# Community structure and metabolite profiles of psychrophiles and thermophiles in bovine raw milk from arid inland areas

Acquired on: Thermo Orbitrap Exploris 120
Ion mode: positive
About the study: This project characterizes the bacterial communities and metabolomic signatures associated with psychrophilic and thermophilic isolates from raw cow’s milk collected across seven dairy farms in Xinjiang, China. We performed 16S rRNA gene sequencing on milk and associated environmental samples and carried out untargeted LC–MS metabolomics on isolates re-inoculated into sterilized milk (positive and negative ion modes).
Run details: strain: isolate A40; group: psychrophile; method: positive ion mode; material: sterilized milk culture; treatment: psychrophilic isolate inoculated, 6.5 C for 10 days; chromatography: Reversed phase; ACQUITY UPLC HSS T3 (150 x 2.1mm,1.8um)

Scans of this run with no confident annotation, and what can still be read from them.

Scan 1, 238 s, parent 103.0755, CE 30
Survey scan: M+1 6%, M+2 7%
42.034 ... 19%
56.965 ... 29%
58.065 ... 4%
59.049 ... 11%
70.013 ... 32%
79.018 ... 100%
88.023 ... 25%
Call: Ion formula probably C5H11O2+. May be an in-source fragment. Much of the strong signal is not assigned to this ion.

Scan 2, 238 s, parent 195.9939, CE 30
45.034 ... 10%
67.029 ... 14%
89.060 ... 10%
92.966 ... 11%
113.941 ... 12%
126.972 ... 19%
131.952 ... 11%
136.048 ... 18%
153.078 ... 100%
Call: No confident formula. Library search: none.

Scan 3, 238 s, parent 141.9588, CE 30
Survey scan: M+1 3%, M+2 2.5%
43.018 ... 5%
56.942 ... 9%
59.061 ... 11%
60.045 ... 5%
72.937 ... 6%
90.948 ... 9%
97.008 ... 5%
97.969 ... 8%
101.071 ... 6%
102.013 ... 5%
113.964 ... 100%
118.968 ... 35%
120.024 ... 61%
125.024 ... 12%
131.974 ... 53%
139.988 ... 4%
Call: Likely inorganic or metal-containing ion.

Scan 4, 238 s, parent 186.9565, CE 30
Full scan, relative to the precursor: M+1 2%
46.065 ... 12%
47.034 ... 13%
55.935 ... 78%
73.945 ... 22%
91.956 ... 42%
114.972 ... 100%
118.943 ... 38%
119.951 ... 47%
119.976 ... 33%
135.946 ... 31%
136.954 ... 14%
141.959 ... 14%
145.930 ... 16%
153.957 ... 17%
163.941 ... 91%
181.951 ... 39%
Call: Likely inorganic or metal-containing ion.

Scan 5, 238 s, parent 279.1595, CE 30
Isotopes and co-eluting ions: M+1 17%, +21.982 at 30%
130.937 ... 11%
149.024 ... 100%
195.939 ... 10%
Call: C16H23O4+; most likely C16H22O4 as [M+H]+. No structure assigned. Class: Benzene and substituted derivatives.
Possible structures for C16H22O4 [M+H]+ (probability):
  Dibutyl phthalate, CCCCOC(=O)c1ccccc1C(=O)OCCCC 0.34
  Octyl hydrogen phthalate, CCCCCCCCOC(=O)c1ccccc1C(=O)O 0.04
  Diisobutyl phthalate, CC(C)COC(=O)c1ccccc1C(=O)OCC(C)C 0.03
  none of these 0.59
Peak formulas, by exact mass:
  m/z 149.024 C8H5O3+

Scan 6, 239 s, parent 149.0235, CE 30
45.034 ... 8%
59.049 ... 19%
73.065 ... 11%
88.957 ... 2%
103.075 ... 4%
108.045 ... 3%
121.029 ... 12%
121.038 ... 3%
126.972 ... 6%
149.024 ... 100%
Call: Composition C8H5O3+; not identified further. This scan alone may not settle the call. The spectrum may be mixed.

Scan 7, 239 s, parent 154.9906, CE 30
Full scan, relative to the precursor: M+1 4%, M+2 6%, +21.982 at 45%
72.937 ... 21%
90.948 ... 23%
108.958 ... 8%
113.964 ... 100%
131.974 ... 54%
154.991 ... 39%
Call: Likely inorganic or metal-containing ion.

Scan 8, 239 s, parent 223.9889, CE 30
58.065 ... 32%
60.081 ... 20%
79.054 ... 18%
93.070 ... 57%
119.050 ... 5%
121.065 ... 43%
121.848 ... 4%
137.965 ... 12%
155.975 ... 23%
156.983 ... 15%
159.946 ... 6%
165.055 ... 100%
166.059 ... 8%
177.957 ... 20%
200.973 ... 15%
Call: No confident formula. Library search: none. The spectrum may be mixed.

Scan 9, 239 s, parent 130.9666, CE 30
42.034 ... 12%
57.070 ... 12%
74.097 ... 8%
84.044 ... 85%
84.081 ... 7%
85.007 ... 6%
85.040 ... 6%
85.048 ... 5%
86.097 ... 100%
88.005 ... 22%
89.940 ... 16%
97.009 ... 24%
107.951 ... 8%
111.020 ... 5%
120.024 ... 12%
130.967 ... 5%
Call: No confident formula. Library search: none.

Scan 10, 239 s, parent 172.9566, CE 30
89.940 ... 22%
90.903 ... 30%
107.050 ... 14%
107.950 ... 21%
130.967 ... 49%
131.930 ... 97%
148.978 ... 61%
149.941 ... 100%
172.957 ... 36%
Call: Likely inorganic or metal-containing ion. The spectrum may be mixed.

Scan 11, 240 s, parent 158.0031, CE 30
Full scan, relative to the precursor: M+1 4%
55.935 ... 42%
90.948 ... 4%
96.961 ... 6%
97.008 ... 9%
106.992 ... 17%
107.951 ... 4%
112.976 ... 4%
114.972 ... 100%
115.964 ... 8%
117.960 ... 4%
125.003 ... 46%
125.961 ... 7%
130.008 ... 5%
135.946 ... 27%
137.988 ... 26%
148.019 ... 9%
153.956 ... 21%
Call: Likely inorganic or metal-containing ion.

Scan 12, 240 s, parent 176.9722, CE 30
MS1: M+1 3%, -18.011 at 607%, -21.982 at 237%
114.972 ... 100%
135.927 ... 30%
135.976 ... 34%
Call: Likely inorganic or metal-containing ion. This scan alone may not settle the call.

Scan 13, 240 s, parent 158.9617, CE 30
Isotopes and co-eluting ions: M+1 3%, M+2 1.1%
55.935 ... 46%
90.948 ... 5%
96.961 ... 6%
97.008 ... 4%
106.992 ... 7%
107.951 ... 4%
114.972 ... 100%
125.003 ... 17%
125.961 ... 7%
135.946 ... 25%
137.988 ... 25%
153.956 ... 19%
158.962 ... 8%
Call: Likely inorganic or metal-containing ion.

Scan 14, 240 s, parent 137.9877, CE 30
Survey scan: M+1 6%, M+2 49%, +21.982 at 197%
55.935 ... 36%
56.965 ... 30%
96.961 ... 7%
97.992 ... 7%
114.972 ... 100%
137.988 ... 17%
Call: Likely inorganic or metal-containing ion.

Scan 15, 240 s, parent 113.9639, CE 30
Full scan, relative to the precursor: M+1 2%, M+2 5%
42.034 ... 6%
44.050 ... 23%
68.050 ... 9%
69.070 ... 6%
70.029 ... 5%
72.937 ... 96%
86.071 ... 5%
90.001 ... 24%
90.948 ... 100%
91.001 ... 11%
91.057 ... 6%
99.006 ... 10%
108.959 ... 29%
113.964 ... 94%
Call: Likely iron adduct ion: FeC2H4NO+.

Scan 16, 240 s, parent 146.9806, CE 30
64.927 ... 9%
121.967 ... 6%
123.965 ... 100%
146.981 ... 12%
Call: Likely inorganic or metal-containing ion. This scan alone may not settle the call.

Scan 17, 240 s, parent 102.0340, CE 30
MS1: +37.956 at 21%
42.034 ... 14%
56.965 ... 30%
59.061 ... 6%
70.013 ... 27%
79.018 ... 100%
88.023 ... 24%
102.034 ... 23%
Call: No confident formula. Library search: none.

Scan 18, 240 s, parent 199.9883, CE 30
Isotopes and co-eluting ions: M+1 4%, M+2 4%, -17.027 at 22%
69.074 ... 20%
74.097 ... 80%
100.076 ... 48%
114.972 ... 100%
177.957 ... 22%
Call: Likely iron adduct ion: FeC5H8N2O3+. This scan alone may not settle the call.

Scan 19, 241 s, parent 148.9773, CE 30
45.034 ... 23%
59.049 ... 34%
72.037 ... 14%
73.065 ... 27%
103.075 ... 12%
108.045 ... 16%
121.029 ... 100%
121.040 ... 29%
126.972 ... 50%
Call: No confident formula. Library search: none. The spectrum may be mixed.
